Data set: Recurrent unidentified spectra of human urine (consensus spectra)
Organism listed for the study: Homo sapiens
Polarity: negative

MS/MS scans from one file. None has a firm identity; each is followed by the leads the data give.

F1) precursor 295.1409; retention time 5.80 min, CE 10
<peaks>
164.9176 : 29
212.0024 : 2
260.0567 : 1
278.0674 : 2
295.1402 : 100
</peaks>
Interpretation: The ion is C12H23O8-. This scan alone may not settle the call.

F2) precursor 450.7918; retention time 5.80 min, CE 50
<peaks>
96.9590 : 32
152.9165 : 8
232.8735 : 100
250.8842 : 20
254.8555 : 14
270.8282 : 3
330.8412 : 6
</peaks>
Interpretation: Reads as inorganic or metal-containing ion.

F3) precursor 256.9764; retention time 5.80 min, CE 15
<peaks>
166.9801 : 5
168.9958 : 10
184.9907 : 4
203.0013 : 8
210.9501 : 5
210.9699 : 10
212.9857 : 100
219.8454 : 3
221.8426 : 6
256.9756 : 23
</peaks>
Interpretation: Reads as inorganic or metal-containing ion.

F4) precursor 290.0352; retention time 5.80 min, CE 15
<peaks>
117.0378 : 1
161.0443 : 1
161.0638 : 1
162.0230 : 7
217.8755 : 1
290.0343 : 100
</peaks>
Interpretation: Formula candidates: C10H12NO7S-, score 0.50. The first would be C10H13NO7S as [M-H]-. If C10H12NO7S-: main product ions: 162.0230 C5H8NO3S-, 161.0443 C6H9O5-, 117.0378 C5H9OS-.

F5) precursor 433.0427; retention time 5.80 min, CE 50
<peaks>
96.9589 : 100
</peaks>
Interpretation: Reads as inorganic or metal-containing ion. This scan alone may not settle the call.

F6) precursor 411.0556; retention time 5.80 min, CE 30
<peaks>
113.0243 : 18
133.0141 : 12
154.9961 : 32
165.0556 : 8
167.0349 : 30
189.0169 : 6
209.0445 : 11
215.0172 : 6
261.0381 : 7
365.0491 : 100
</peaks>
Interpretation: Mass differences fit CH2O2 to 365.0491. Small ions: 113.0243 C5H5O3-. Often a marker: 113.0243 (hexuronic acid or hexose fragment); isomers are possible. Formula candidates: C13H19N2O9S2-, score 0.28.

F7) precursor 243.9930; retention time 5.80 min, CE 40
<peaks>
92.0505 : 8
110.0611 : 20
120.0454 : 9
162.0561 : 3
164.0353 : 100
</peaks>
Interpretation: Ion C8H6NO6S-, likely [M-H]- of C8H7NO6S; structure open.
Peak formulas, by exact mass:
  164.0353 C8H6NO3- (SO3 lost)
  120.0454 C7H6NO- (CO5S lost)
  92.0505 C6H6N- (C2O6S lost)

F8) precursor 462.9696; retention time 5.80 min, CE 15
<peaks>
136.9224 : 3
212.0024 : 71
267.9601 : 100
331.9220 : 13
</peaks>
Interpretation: Reads as inorganic or metal-containing ion.

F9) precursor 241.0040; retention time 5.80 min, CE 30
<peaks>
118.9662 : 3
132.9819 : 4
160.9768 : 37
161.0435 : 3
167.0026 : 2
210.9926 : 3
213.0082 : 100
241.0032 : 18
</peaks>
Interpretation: Mass differences fit CO to 213.0082. Formula candidates: C7H5N4O4S-, score 0.85. The first would be C7H6N4O4S as [M-H]-.

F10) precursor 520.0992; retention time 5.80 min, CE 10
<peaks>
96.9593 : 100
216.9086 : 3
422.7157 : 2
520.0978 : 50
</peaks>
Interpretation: Reads as inorganic or metal-containing ion. This scan alone may not settle the call.

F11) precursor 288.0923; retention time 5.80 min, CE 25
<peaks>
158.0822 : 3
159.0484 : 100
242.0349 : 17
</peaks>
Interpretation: Mass differences fit C5H7NO3 to 159.0484. Formula candidates: C12H18NO5S-, score 0.28.

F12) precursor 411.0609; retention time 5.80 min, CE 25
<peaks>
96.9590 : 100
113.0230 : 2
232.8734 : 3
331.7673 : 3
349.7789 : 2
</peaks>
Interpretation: Reads as inorganic or metal-containing ion.

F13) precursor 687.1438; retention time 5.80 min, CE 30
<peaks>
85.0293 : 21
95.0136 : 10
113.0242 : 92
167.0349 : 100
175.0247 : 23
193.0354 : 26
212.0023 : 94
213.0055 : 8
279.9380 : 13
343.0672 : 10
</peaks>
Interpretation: Best ion formula, uncertain: C28H31O20-.
Peak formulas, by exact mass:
  343.0672 C14H15O10-
  193.0354 C6H9O7-
  175.0247 C6H7O6-
  167.0349 C8H7O4-
  113.0242 C5H5O3-
  95.0136 C5H3O2-
  85.0293 C4H5O2-

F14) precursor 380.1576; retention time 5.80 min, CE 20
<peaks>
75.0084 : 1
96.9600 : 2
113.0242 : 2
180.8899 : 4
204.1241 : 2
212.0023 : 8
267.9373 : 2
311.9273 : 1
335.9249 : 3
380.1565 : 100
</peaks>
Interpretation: Mass differences fit C6H8O6 to 204.1241. Small ions: 113.0242 C5H5O3-, 75.0084 C2H3O3-. Often a marker: 113.0242 (hexuronic acid or hexose fragment); isomers are possible.

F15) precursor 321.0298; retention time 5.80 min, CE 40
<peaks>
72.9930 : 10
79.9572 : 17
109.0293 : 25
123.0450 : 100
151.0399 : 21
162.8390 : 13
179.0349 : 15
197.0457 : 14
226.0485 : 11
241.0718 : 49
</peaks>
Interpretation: Best ion formula, uncertain: C11H13O9S-.
Peak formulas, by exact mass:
  241.0718 C11H13O6- (SO3 lost)
  226.0485 C10H10O6-•
  197.0457 C9H9O5- (C2H4O4S lost)
  179.0349 C9H7O4- (C2H6O5S lost)
  151.0399 C8H7O3- (C3H6O6S lost)
  123.0450 C7H7O2- (C4H6O7S lost)
  109.0293 C6H5O2-
  72.9930 C2HO3-

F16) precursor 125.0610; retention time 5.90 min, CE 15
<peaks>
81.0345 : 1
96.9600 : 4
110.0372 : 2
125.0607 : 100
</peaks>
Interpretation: Ion C7H9O2-, likely [M-H]- of C7H10O2; structure open.

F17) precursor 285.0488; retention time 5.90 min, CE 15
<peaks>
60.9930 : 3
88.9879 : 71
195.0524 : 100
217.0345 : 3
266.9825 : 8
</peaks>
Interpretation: Formula candidates: C9H9N4O7-, score 0.47.

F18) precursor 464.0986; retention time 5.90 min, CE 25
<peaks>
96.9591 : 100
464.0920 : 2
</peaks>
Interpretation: Formula candidates: C25H19FNO5S-, score 0.09.

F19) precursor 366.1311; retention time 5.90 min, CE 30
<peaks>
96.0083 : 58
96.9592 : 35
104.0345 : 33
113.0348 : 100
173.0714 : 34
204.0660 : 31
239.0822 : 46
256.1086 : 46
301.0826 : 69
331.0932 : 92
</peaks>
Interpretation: Ion C16H20N3O7-, likely [M-H]- of C16H21N3O7; structure open.
Peak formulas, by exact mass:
  331.0932 C16H15N2O6- (H2O + NH3 lost)
  301.0826 C15H13N2O5- (CH7NO2 lost)
  256.1086 C14H14N3O2- (C2H6O5 lost)
  239.0822 C14H11N2O2- (C2H9NO5 lost)
  204.0660 C11H10NO3- (C5H10N2O4 lost)
  173.0714 C10H9N2O- (C6H11NO6 lost)
  113.0348 C4H5N2O2-
  104.0345 C3H6NO3-
  96.0083 C4H2NO2-
Ranked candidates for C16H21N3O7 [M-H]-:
  Asp-Phe-Ser, NC(CC(=O)O)C(=O)NC(Cc1ccccc1)C(=O)NC(CO)C(=O)O 0.13
  Asp-Tyr-Ala, CC(NC(=O)C(Cc1ccc(O)cc1)NC(=O)C(N)CC(=O)O)C(=O)O 0.11
  Asp-Ala-Tyr, CC(NC(=O)C(N)CC(=O)O)C(=O)NC(Cc1ccc(O)cc1)C(=O)O 0.06
  not listed 0.70

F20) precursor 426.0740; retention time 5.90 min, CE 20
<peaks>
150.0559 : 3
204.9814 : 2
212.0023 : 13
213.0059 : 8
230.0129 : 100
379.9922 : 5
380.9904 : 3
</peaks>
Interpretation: Formula candidates: C14H20NO12S-, score 0.34.

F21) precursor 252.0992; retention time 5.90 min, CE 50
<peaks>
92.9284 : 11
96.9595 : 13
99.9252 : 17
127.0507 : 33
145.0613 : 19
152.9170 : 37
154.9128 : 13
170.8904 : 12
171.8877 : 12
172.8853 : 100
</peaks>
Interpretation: Ion C11H14N3O4-, likely [M-H]- of C11H15N3O4; structure open. Some main peaks are unassigned, so the spectrum may be mixed.

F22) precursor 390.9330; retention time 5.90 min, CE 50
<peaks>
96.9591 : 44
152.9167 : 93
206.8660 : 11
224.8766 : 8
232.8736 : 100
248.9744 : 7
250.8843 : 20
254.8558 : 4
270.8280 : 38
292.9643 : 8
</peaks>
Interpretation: Reads as inorganic or metal-containing ion.

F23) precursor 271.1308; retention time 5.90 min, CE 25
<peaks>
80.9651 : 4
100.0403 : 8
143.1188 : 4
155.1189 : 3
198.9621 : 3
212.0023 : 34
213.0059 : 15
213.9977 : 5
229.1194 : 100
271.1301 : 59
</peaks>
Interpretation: Mass differences fit C2H2O to 229.1194. Small ions: 100.0403 C4H6NO2-.

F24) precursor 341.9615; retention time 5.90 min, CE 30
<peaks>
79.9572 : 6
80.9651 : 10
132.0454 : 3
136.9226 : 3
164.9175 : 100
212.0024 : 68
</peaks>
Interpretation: Reads as inorganic or metal-containing ion.

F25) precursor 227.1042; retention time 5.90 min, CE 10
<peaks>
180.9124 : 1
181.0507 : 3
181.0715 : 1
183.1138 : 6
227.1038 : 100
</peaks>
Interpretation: Best ion formula, uncertain: C10H15N2O4-.
Peak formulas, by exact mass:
  227.1038 precursor
  183.1138 C9H15N2O2- (CO2 lost)
  181.0507 C9H9O4- (CH6N2 lost)
Ranked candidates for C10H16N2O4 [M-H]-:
  Pyroglutamylvaline, CC(C)C(NC(=O)C1CCC(=O)N1)C(=O)O 0.18
  not listed 0.82

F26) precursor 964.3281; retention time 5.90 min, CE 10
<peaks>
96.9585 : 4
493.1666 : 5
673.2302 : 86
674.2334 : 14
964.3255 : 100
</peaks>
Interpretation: [M-H]- of C36H59N3O27; a weak lead is CC(=O)NC1C(O)CC(OCC2OC(O)C(NC(C)=O)C(OC3OC(CO)C(O)C(OC4(C(=O)O)CC(O)C(NC(C)=O)C(C(O)C(O)CO)O4)C3O)C2O)(C(=O)O)OC1C(O)C(O)CO or something close to it.
Ranked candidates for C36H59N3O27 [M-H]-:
  CC(=O)NC1C(O)CC(OCC2OC(O)C(NC(C)=O)C(OC3OC(CO)C(O)C(OC4(C(=O)O)CC(O)C(NC(C)=O)C(C(O)C(O)CO)O4)C3O)C2O)(C(=O)O)OC1C(O)C(O)CO 0.15
  Disialosyl galactosyl globoside, CC(=O)NC(C=O)C(OC1OC(CO)C(O)C(OC2(C(=O)O)CC(O)C(NC(C)=O)C(C(O)C(O)CO)O2)C1O)C(O)C(O)COC1(C(=O)O)CC(O)C(NC(C)=O)C(C(O)C(O)CO)O1 0.07
  CC(=O)NC1C(O)CC(OCC2OC(O)C(NC(C)=O)C(OC3OC(CO)C(OC4(C(=O)O)CC(O)C(NC(C)=O)C(C(O)C(O)CO)O4)C(O)C3O)C2O)(C(=O)O)OC1C(O)C(O)CO 0.04
  CC(=O)NC1C(O)CC(OCC2OC(O)C(NC(C)=O)C(OC3OC(CO)C(O)C(O)C3OC3(C(=O)O)CC(O)C(NC(C)=O)C(C(O)C(O)CO)O3)C2O)(C(=O)O)OC1C(O)C(O)CO 0.04
  CC(=O)NC1C(O)CC(OCC2OC(OC3C(O)C(COC4(C(=O)O)CC(O)C(NC(C)=O)C(C(O)C(O)CO)O4)OC(O)C3NC(C)=O)C(O)C(O)C2O)(C(=O)O)OC1C(O)C(O)CO 0.04
  not listed 0.66

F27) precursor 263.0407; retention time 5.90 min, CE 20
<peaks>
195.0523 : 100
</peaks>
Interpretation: Formula candidates: C9H11O9-, score 0.63. The first would be C9H12O9 as [M-H]-.

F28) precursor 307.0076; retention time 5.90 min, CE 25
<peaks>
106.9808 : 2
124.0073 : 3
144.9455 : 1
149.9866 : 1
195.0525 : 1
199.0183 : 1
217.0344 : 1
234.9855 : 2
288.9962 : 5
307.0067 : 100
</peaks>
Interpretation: Mass differences fit H2O to 288.9962. Formula candidates: C9H11N2O6S2-, score 0.45.

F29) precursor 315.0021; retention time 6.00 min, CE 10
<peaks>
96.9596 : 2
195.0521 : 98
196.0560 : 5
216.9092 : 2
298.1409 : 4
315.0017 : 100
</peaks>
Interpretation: Formula candidates: C8H11O11S-, score 0.23.

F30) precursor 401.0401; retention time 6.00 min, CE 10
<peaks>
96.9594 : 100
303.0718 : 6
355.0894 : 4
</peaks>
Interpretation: Reads as inorganic or metal-containing ion. This scan alone may not settle the call.

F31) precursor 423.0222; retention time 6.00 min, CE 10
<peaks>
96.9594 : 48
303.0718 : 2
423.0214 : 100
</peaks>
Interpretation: Formula candidates: C18H15O8S2-, score 0.78. The first would be C18H16O8S2 as [M-H]-. If C18H15O8S2-: fragment formulas: 303.0718 C16H15O4S-, 96.9594 HO4S-.

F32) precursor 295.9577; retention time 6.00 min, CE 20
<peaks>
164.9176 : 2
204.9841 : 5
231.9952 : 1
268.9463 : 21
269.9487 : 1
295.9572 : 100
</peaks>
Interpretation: [M-H]- of C7H8ClN3O4S2, probably Hydrochlorothiazide, NS(=O)(=O)c1cc2c(cc1Cl)NCNS2(=O)=O. Likely class: Benzothiazines.
Peak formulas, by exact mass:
  295.9572 precursor
  268.9463 C6H6ClN2O4S2- (HCN lost)
  231.9952 C7H7ClN3O2S- (O2S lost)
  204.9841 C6H6ClN2O2S- (CHNO2S lost)
Ranked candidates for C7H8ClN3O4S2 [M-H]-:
  Hydrochlorothiazide, NS(=O)(=O)c1cc2c(cc1Cl)NCNS2(=O)=O 0.82
  NS(=O)(=O)c1cc(Cl)c2c(c1)S(=O)(=O)NCN2 0.03
  not listed 0.15

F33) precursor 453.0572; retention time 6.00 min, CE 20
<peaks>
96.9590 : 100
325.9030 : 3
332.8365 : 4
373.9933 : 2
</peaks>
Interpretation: Reads as inorganic or metal-containing ion.

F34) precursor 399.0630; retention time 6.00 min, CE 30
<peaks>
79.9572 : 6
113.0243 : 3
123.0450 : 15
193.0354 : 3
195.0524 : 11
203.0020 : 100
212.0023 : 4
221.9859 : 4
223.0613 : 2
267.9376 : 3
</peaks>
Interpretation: Formula candidates: C14H15N4O8S-, score 0.25.
